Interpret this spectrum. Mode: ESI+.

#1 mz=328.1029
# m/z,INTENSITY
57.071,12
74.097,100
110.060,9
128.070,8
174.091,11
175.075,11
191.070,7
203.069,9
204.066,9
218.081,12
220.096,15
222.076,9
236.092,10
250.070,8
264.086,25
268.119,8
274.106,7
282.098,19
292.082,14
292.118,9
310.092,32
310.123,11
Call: Likely formula C14H17NO8 ([M+H]+, ion C14H18NO8+). tR 1.6 min.
Fragment ions: 292.082 C14H14NO6+; 282.098 C13H16NO6+; 236.092 C12H14NO4+; 222.076 C11H12NO4+; 204.066 C11H10NO3+; 191.070 C11H11O3+; 175.075 C11H11O2+; 174.091 C11H12NO+; 128.070 C6H10NO2+; 110.060 C6H8NO+; 74.097 C4H12N+; 57.071 C4H9+

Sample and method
Source given for the study: environmental samples
Mass spectrometer: Q Exactive
Preparation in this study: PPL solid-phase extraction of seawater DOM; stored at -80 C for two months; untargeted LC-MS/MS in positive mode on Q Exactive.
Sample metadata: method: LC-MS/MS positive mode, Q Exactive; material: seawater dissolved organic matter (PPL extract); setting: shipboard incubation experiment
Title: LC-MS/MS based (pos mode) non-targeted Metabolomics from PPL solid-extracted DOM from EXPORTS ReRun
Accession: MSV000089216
